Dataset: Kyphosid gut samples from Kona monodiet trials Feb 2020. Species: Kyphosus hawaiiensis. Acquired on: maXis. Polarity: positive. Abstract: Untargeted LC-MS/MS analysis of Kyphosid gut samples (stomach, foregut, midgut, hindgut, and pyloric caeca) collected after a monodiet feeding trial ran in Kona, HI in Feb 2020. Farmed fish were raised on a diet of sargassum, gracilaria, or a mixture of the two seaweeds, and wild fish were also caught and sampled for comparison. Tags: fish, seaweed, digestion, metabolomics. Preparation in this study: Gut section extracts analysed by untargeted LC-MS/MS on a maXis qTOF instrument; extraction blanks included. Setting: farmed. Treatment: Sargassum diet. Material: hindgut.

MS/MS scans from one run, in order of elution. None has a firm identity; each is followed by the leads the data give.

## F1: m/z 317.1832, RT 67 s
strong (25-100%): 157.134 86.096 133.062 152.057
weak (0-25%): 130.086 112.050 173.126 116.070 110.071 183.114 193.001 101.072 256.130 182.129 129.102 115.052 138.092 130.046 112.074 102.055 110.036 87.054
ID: Ion C13H25N4O5+, likely [M+H]+ of C13H24N4O5; structure open. This scan alone may not settle the call. Confidence 0.87.
Ranked candidates for C13H24N4O5 [M+H]+: Gly-Leu-Gln, CC(C)CC(NC(=O)CN)C(=O)NC(CCC(N)=O)C(=O)O: 0.14; Gly-Ile-Gln, CCC(C)C(NC(=O)CN)C(=O)NC(CCC(N)=O)C(=O)O: 0.10; none of these: 0.76
Fragment ions: 256.130: C11H18N3O4+ (C2H7NO lost); 182.129: C9H16N3O+; 157.134: C8H17N2O+; 152.057: C7H8N2O2+•; 138.092: C8H12NO+; 130.086: C6H12NO2+; 129.102: C6H13N2O+; 116.070: C5H10NO2+; 112.050: C4H6N3O+; 110.071: C5H8N3+; 102.055: C4H8NO2+; 101.072: C4H9N2O+; 86.096: C5H12N+

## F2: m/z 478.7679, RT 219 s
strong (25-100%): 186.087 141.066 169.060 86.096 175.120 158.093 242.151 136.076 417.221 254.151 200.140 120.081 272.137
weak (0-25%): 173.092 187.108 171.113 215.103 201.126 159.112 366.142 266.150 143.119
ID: By mass alone: 173.092 C7H13N2O3+, 171.113 C8H15N2O2+, 169.060 C7H9N2O3+, 143.119 C7H15N2O+, 141.066 C6H9N2O2+, 120.081 C8H10N+, 86.096 C5H12N+. Commonly read as 120.081 (phenylalanine immonium), 86.096 (leucine or isoleucine immonium), though other structures fit.

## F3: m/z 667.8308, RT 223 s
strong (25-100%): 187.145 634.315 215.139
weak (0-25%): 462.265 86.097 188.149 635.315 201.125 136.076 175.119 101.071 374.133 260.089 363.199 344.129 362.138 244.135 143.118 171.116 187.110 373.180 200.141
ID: By mass alone: 143.118 C7H15N2O+, 136.076 C8H10NO+, 101.071 C4H9N2O+, 86.097 C5H12N+.

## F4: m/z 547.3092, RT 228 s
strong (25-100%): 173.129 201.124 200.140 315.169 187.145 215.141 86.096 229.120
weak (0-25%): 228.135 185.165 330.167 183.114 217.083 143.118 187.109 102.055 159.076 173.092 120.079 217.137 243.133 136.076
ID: By mass alone: 173.129 C8H17N2O2+, 173.092 C7H13N2O3+, 159.076 C6H11N2O3+, 143.118 C7H15N2O+, 102.055 C4H8NO2+, 86.096 C5H12N+. Commonly read as 86.096 (leucine or isoleucine immonium), though other structures fit.

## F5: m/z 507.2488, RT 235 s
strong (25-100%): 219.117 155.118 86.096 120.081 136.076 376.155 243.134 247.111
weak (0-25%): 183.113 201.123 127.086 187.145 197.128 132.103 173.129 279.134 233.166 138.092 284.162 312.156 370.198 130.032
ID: By mass alone: 155.118 C8H15N2O+, 138.092 C8H12NO+, 136.076 C8H10NO+, 120.081 C8H10N+, 86.096 C5H12N+. Commonly read as 136.076 (tyrosine immonium), 120.081 (phenylalanine immonium), 86.096 (leucine or isoleucine immonium), though other structures fit.

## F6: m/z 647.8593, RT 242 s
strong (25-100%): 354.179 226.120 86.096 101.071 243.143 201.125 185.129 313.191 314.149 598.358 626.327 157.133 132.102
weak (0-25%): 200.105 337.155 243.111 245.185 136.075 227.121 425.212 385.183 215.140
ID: By mass alone: 132.102 C6H14NO2+, 101.071 C4H9N2O+.

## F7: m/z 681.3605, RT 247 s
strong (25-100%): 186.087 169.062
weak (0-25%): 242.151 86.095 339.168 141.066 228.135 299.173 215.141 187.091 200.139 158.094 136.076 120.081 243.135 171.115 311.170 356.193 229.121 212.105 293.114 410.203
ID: By mass alone: 141.066 C6H9N2O2+, 120.081 C8H10N+.

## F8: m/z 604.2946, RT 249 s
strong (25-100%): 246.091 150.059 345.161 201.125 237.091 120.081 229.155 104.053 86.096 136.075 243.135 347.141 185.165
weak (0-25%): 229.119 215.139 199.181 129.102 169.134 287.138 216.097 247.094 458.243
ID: By mass alone: 169.134 C9H17N2O+, 120.081 C8H10N+, 86.096 C5H12N+. Commonly read as 120.081 (phenylalanine immonium), 86.096 (leucine or isoleucine immonium), though other structures fit.

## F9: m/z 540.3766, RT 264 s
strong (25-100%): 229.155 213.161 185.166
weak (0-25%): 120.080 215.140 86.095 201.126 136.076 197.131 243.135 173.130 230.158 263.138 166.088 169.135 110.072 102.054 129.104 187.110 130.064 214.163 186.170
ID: Ion C27H50N5O6+, likely [M+H]+ of C27H49N5O6; structure open. Confidence 0.90.
Fragment ions: 263.138: C14H19N2O3+; 243.135: C11H19N2O4+; 229.155: C11H21N2O3+; 215.140: C10H19N2O3+; 213.161: C11H21N2O2+; 201.126: C12H15N3+•; 185.166: C10H21N2O+; 169.135: C9H17N2O+; 136.076: C8H10NO+; 120.080: C8H10N+; 110.072: C5H8N3+

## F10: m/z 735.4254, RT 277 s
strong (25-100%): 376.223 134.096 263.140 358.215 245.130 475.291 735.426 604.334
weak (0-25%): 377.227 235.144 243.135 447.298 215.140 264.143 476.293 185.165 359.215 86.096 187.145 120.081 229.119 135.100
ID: By mass alone: 134.096 C9H12N+, 120.081 C8H10N+, 86.096 C5H12N+.

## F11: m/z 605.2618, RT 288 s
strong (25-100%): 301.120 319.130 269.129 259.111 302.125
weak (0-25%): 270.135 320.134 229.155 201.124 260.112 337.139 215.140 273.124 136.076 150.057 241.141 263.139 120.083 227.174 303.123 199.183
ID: Tentative composition C32H37N4O8+. Confidence 0.59.
Fragment ions: 337.139: C16H21N2O6+; 319.130: C16H19N2O5+; 301.120: C19H15N3O+•; 273.124: C15H17N2O3+; 269.129: C16H17N2O2+; 259.111: C19H15O+; 229.155: C11H21N2O3+; 201.124: C9H17N2O3+; 136.076: C8H10NO+

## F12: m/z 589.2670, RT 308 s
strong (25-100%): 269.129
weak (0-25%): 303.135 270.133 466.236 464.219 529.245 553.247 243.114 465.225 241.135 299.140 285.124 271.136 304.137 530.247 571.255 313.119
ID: Tentative formulas, best first: C32H37N4O7+ (94% of fragment height); C35H36F3N2O3+ (100% of fragment height).

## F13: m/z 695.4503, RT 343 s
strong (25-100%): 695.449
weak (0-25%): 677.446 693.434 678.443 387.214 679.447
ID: Tentative composition C40H64NaO8+.

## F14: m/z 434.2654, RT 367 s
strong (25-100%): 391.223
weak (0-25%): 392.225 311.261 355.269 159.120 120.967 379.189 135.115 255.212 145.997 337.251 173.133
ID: Tentatively the lipid LPE O-14:0 (C19H42NO6P, [M+Na]+). Confidence 0.55.
Fragment ions: 391.223: C17H37NaO6P+ (C2H5N lost)

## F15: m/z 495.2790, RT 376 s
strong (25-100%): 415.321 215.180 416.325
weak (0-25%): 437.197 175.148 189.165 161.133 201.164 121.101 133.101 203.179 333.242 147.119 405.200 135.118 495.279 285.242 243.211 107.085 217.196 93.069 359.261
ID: Neutral losses: SO3 to 415.321. By mass alone: 161.133 C12H17+, 133.101 C10H13+, 121.101 C9H13+, 107.085 C8H11+.
